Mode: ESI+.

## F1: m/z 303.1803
MZ:83.0493 intensity:55 label:C5H7O+ | MZ:85.0649 intensity:100 label:C5H9O+ | MZ:93.0698 intensity:3 | MZ:95.0856 intensity:4 | MZ:101.0598 intensity:41 label:C5H9O2+ | MZ:103.0754 intensity:20 label:C5H11O2+ | MZ:105.0699 intensity:3 | MZ:107.0856 intensity:6 label:C8H11+ loss of C7H16O6 | MZ:109.0649 intensity:3 | MZ:111.0441 intensity:54 label:C6H7O2+ loss of C9H20O4 | MZ:119.0856 intensity:4 label:C9H11+ loss of C6H16O6 | MZ:121.1012 intensity:3 | MZ:129.0547 intensity:48 label:C6H9O3+ loss of C9H18O3 | MZ:133.1014 intensity:3 | MZ:145.1012 intensity:4 | MZ:147.0653 intensity:34 label:C6H11O4+ loss of C9H16O2 | MZ:157.1012 intensity:4 label:C12H13+ loss of C3H14O6 | MZ:159.1169 intensity:3 | MZ:171.1165 intensity:4 label:C13H15+ loss of C2H12O6 | MZ:173.0967 intensity:3 | MZ:183.1172 intensity:3 | MZ:195.1016 intensity:3 | MZ:197.0964 intensity:3 | MZ:197.1322 intensity:4 | MZ:201.1119 intensity:4 | MZ:211.1482 intensity:3 | MZ:213.1117 intensity:11 label:C11H17O4+ loss of C4H10O2 | MZ:231.1228 intensity:48 label:C11H19O5+ loss of C4H8O | MZ:239.1439 intensity:4 | MZ:243.1386 intensity:5 | MZ:257.1542 intensity:7 | MZ:270.9762 intensity:6 | MZ:285.1186 intensity:4 | MZ:285.1497 intensity:6 | MZ:285.1849 intensity:3 | MZ:287.0073 intensity:13
Best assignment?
Likely formula C15H26O6 ([M+H]+, ion C15H27O6+). Confidence 0.89. Elutes at 6.4 min.

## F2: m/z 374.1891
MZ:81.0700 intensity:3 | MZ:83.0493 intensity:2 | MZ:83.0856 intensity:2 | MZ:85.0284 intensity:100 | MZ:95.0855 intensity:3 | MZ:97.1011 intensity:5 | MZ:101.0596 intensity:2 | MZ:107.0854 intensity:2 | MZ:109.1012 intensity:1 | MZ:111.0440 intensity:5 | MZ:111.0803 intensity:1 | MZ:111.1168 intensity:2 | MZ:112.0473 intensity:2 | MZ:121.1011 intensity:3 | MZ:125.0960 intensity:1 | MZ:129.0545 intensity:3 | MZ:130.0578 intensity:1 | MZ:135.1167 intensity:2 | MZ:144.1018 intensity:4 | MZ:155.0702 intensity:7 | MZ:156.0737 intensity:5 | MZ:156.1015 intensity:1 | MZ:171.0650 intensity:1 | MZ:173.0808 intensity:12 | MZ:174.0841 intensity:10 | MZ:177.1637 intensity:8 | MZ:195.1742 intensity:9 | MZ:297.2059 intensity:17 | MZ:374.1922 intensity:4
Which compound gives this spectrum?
Likely formula C18H28O8 ([M+H]+, ion C18H29O8+). The selected precursor is its M+1 isotope peak. Confidence 0.81. Elutes at 6.7 min.

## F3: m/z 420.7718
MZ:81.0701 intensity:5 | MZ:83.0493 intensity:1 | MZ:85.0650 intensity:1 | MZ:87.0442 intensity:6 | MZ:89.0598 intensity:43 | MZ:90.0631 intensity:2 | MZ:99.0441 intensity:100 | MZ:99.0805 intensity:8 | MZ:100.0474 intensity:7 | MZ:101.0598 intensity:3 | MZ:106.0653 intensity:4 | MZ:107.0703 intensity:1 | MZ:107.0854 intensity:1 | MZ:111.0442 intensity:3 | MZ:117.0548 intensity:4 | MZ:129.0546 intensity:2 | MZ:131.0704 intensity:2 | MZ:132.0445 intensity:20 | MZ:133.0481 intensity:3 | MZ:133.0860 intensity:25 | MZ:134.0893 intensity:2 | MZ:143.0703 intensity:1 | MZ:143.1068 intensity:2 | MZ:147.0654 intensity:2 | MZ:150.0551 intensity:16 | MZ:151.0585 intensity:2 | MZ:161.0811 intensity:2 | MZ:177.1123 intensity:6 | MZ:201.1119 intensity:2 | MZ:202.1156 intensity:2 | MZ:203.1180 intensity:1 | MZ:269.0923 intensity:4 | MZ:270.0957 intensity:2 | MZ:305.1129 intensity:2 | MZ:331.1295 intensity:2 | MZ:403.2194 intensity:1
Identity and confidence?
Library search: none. Formula: undetermined. By mass alone: 133.0860 C6H13O3+, 99.0805 C6H11O+, 99.0441 C5H7O2+, 89.0598 C4H9O2+, 87.0442 C4H7O2+, 81.0701 C6H9+. Elutes at 7.1 min.

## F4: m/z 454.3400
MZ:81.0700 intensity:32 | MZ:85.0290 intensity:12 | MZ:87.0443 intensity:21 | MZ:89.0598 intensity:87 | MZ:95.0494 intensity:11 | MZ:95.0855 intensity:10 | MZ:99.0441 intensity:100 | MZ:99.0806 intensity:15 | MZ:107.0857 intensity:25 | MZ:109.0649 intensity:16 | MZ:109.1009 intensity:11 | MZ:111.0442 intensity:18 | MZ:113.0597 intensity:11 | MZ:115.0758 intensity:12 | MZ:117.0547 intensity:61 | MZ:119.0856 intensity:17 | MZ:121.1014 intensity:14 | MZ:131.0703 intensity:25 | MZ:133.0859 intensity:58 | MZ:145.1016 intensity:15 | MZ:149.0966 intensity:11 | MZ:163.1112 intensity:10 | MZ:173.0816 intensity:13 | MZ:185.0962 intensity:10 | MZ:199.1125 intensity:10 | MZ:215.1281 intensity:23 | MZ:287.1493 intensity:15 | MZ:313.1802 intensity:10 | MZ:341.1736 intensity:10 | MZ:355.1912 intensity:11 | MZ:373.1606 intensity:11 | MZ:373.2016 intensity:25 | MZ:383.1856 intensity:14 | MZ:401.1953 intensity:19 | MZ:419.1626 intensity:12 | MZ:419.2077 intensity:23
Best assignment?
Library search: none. Formula: undetermined. By mass alone: 149.0966 C10H13O+, 145.1016 C11H13+, 133.0859 C6H13O3+, 131.0703 C6H11O3+, 121.1014 C9H13+, 119.0856 C9H11+, 117.0547 C5H9O3+, 115.0758 C6H11O2+, 113.0597 C6H9O2+, 111.0442 C6H7O2+, 109.1009 C8H13+, 109.0649 C7H9O+, 107.0857 C8H11+, 99.0806 C6H11O+, 99.0441 C5H7O2+, 95.0855 C7H11+, 95.0494 C6H7O+, 89.0598 C4H9O2+, 87.0443 C4H7O2+, 81.0700 C6H9+. Elutes at 7.5 min.

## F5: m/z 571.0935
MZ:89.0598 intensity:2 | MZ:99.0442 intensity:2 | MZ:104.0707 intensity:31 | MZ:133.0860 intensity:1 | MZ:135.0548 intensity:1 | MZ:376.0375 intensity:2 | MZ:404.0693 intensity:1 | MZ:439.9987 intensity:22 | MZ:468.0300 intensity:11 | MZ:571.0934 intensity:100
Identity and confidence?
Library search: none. Formula: undetermined. By mass alone: 104.0707 C4H10NO2+, 99.0442 C5H7O2+, 89.0598 C4H9O2+. Elutes at 8.5 min.

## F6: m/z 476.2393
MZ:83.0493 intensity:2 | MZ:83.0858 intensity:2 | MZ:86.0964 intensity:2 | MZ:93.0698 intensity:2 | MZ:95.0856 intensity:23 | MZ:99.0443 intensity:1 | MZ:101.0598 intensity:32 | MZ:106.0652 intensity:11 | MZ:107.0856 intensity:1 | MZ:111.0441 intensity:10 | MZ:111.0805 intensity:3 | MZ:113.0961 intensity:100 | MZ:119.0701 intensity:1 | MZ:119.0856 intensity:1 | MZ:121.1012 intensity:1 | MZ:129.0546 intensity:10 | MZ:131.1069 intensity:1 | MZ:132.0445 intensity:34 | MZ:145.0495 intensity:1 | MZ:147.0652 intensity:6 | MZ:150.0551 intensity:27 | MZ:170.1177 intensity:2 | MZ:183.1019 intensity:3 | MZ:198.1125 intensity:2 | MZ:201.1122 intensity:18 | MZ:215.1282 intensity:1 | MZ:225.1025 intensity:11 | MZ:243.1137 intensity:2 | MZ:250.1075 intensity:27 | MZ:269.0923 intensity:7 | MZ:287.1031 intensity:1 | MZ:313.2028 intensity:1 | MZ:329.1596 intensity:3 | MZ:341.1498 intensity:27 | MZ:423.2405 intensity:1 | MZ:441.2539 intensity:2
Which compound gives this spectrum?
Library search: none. Formula candidates: C24H34N3O7+ (score 0.46, explains 98%). By mass alone: 147.0652 C6H11O4+, 129.0546 C6H9O3+, 113.0961 C7H13O+, 111.0441 C6H7O2+, 106.0652 C7H8N+, 101.0598 C5H9O2+, 95.0856 C7H11+. Elutes at 9.1 min.

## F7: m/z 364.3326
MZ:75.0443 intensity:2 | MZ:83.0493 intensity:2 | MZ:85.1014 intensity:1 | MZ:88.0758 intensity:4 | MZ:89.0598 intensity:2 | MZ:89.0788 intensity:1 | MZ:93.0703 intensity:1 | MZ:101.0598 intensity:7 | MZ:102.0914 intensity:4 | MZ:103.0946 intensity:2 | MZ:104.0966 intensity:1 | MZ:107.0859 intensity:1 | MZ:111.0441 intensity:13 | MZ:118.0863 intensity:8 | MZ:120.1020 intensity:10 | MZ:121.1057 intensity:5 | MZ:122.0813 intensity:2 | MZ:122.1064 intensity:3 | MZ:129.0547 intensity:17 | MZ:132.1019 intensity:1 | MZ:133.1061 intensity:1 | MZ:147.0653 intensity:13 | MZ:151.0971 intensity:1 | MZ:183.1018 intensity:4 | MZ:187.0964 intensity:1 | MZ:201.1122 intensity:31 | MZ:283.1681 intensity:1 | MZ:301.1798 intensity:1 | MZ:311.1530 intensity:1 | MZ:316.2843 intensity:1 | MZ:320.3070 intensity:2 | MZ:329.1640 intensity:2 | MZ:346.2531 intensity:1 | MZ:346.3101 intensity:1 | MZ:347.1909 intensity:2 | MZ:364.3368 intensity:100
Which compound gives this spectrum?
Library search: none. Formula: undetermined. By mass alone: 147.0653 C6H11O4+, 129.0547 C6H9O3+, 122.0813 C4H12NO3+, 120.1020 C5H14NO2+, 118.0863 C5H12NO2+, 111.0441 C6H7O2+, 102.0914 C5H12NO+, 101.0598 C5H9O2+, 89.0598 C4H9O2+, 88.0758 C4H10NO+, 83.0493 C5H7O+, 75.0443 C3H7O2+. Elutes at 9.3 min.

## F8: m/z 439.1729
MZ:81.0701 intensity:2 label:C6H9+ | MZ:83.0857 intensity:2 label:C6H11+ | MZ:91.0541 intensity:1 label:C7H7+ | MZ:93.0699 intensity:4 label:C7H9+ | MZ:95.0856 intensity:2 label:C7H11+ | MZ:105.0699 intensity:1 label:C8H9+ | MZ:107.0855 intensity:6 label:C8H11+ | MZ:109.1011 intensity:2 label:C8H13+ | MZ:111.0804 intensity:1 label:C7H11O+ | MZ:113.0597 intensity:1 label:C6H9O2+ | MZ:119.0858 intensity:1 label:C9H11+ | MZ:121.1015 intensity:2 label:C9H13+ | MZ:123.1169 intensity:7 label:C9H15+ | MZ:125.0961 intensity:2 label:C8H13O+ | MZ:133.1013 intensity:5 label:C10H13+ | MZ:135.0802 intensity:1 label:C9H11O+ | MZ:135.1167 intensity:1 label:C10H15+ | MZ:139.0755 intensity:3 label:C8H11O2+ | MZ:141.0547 intensity:2 label:C7H9O3+ | MZ:145.1013 intensity:1 label:C11H13+ | MZ:147.1167 intensity:1 label:C11H15+ | MZ:149.1328 intensity:2 label:C11H17+ | MZ:151.1120 intensity:4 label:C10H15O+ | MZ:153.0912 intensity:14 label:C9H13O2+ | MZ:163.1482 intensity:2 label:C12H19+ | MZ:169.1224 intensity:13 label:C10H17O2+ | MZ:171.1025 intensity:2 label:C9H15O3+ | MZ:179.1068 intensity:4 label:C11H15O2+ | MZ:189.1637 intensity:1 label:C14H21+ | MZ:195.1380 intensity:2 label:C12H19O2+ | MZ:197.1172 intensity:2 label:C11H17O3+ | MZ:209.1538 intensity:4 label:C13H21O2+ | MZ:215.1277 intensity:3 label:C11H19O4+ | MZ:235.1693 intensity:2 label:C15H23O2+ | MZ:253.1802 intensity:2 label:C15H25O3+ loss of C5H7KO5 | MZ:439.1733 intensity:100 label:precursor
What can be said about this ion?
Likely formula C20H32O8 ([M+K]+, ion C20H32KO8+). Another ion of the same compound would help confirm this. Confidence 0.81. Elutes at 9.8 min.

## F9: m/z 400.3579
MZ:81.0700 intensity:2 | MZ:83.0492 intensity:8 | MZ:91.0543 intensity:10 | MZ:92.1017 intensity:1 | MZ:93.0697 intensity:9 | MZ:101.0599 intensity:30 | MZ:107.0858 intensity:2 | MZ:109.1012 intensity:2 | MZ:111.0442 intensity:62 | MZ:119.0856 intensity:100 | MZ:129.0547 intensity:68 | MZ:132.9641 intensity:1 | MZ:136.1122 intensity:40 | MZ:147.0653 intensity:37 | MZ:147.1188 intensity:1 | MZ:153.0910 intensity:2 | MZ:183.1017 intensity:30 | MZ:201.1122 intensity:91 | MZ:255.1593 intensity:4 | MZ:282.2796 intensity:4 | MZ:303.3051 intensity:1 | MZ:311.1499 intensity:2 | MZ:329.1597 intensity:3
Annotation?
Likely formula C27H45NO ([M+H]+, ion C27H46NO+). Much of the strong signal is not assigned to this ion. Elutes at 11.8 min.

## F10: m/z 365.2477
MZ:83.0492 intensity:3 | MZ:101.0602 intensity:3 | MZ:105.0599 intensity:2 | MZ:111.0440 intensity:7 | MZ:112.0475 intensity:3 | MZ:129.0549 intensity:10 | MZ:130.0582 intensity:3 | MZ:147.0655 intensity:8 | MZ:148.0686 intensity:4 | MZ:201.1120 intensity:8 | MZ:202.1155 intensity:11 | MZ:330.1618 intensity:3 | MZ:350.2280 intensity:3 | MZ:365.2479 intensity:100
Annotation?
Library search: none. Formula: undetermined. By mass alone: 147.0655 C6H11O4+, 129.0549 C6H9O3+, 111.0440 C6H7O2+, 101.0602 C5H9O2+, 83.0492 C5H7O+. Elutes at 12.3 min.

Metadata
Source given for the study: environmental samples
Mass spectrometer: Q Exactive
Study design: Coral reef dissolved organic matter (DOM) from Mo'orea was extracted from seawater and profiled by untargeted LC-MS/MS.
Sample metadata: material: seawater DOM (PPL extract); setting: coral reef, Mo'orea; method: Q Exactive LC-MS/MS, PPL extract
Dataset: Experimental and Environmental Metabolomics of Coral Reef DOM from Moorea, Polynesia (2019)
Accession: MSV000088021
